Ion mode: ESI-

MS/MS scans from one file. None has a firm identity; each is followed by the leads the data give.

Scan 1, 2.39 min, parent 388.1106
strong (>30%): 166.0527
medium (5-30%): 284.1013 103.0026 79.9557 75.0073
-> By mass alone: 103.0026 C3H3O4-, 75.0073 C2H3O3-.

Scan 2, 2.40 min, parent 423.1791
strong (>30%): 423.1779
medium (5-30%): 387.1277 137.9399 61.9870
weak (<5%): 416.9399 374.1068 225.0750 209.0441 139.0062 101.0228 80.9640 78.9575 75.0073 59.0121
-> By mass alone: 75.0073 C2H3O3-, 59.0121 C2H3O2-.

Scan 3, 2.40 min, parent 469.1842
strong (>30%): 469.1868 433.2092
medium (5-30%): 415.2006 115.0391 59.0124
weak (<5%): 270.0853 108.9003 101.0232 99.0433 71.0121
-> Ion formula C20H34ClO10-; adduct and structure open. This ion alone may not settle the call.

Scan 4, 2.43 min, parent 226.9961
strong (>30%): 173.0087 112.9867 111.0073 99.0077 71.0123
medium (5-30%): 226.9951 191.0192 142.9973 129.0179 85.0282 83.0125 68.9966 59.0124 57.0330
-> C6H8ClO7-; most likely C6H9ClO7 as [M-H]-. No structure assigned. Confidence 0.80.
Ranked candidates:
- O=C1OC(C(O)CO)C2(O)OC12O as [M+Cl]- (0.08)
- 5-[(1S)-1,2-dihydroxyethyl]-4-hydroperoxyoxolane-2,3-dione, O=C1OC(C(O)CO)C(OO)C1=O as [M+Cl]- (0.07)
- 5-[(1S)-1,2-dihydroxyethyl]-3,3-dihydroxyoxolane-2,4-dione, O=C1OC(C(O)CO)C(=O)C1(O)O as [M+Cl]- (0.06)
- O=C(O)C(O)C(O)C(Cl)C(O)C(=O)O as [M-H]- (in silico) (0.04)
- something else (0.75)
Assigned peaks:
- 226.9951 = C6H8ClO7- precursor
- 191.0192 = C6H7O7- (HCl lost)
- 173.0087 = C6H5O6- (H3ClO lost)
- 142.9973 = C5H3O5- (CH5ClO2 lost)
- 129.0179 = C5H5O4- (CH3ClO3 lost)
- 112.9867 = C4HO4-
- 111.0073 = C5H3O3-
- 99.0077 = C4H3O3-
- 85.0282 = C4H5O2-
- 83.0125 = C4H3O2-
- 71.0123 = C3H3O2-
- 68.9966 = C3HO2-
- 59.0124 = C2H3O2-
- 57.0330 = C3H5O-

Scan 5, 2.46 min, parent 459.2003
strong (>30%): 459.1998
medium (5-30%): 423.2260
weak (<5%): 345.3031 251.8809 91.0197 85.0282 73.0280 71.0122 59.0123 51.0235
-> By mass alone: 73.0280 C3H5O2-, 71.0122 C3H3O2-, 59.0123 C2H3O2-, 51.0235 C4H3-.

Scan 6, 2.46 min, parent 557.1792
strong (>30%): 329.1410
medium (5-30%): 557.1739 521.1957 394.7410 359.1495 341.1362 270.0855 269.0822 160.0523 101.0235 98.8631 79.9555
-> Tentative composition C26H34ClO11-. Confidence 0.66.
Ranked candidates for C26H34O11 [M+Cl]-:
- Isolariciresinol 9'-O-glucoside, COc1cc(C2c3cc(O)c(OC)cc3CC(CO)C2COC2OC(CO)C(O)C(O)C2O)ccc1O (0.43)
- Isolariciresinol 9-O-glucoside, COc1cc(C2c3cc(O)c(OC)cc3CC(COC3OC(CO)C(O)C(O)C3O)C2CO)ccc1O (0.12)
- something else (0.45)
Assigned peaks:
- 557.1739 = C26H34ClO11- precursor
- 521.1957 = C26H33O11- (HCl lost)
- 359.1495 = C20H23O6-
- 329.1410 = C12H25O10-
- 101.0235 = C4H5O3-

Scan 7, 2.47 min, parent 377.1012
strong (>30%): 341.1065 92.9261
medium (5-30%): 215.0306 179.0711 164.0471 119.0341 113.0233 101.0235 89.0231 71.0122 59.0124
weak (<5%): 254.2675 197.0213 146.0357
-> By mass alone: 113.0233 C5H5O3-, 101.0235 C4H5O3-, 89.0231 C3H5O3-, 71.0122 C3H3O2-, 59.0124 C2H3O2-.

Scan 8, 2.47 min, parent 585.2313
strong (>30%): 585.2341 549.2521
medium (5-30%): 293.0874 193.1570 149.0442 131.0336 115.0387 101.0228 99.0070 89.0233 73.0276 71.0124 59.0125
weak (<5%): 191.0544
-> Mass differences fit HCl to 549.2521. By mass alone: 89.0233 C3H5O3-, 73.0276 C3H5O2-, 71.0124 C3H3O2-, 59.0125 C2H3O2-.

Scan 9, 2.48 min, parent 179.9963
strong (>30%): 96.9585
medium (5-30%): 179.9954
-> Tentative composition C4H6NO5S-. Confidence 0.52.
Assigned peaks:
- 179.9954 = C4H6NO5S- precursor
- 96.9585 = HO4S- (C4H5NO lost)

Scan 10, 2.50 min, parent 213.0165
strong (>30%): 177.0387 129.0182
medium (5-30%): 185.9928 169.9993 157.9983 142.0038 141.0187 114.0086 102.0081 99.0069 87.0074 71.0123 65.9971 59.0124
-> C6H10ClO6-; most likely C6H11ClO6 as [M-H]-. No structure assigned. Confidence 0.78.
Ranked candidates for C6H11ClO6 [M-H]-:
- 5-chloro-6-(hydroxymethyl)oxane-2,3,4,5-tetrol, OCC1OC(O)C(O)C(O)C1(O)Cl (0.08)
- 2,3,4,5,6-pentahydroxyhexanoyl chloride, O=C(Cl)C(O)C(O)C(O)C(O)CO (0.04)
- something else (0.88)
Assigned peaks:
- 177.0387 = C6H9O6- (HCl lost)
- 141.0187 = C6H5O4- (H5ClO2 lost)
- 129.0182 = C5H5O4- (CH5ClO2 lost)
- 99.0069 = C4H3O3-
- 87.0074 = C3H3O3-
- 71.0123 = C3H3O2-
- 59.0124 = C2H3O2-

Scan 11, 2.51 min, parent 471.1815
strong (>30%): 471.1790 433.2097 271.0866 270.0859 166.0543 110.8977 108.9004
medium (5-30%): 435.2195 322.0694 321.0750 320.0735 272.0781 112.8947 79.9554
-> No annotation.

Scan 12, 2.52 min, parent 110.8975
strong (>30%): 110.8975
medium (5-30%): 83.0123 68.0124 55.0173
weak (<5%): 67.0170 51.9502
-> Not annotated.

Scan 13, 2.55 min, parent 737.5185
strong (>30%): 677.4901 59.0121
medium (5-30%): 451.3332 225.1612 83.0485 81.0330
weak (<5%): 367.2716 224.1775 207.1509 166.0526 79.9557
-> Mass differences fit C2H4O2 to 677.4901. By mass alone: 59.0121 C2H3O2-.

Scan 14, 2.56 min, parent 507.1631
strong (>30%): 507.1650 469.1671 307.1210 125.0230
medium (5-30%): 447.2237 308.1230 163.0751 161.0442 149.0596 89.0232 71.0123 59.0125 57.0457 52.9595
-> By mass alone: 89.0232 C3H5O3-, 71.0123 C3H3O2-, 59.0125 C2H3O2-, 57.0457 C2H5N2-.

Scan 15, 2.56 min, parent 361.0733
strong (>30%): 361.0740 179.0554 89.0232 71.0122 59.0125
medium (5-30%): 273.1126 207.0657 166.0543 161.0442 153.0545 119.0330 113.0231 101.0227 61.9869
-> Formula candidates: C18H17O6S- (score 0.41, explains 91%). By mass alone: 89.0232 C3H5O3-, 71.0122 C3H3O2-, 59.0125 C2H3O2-.
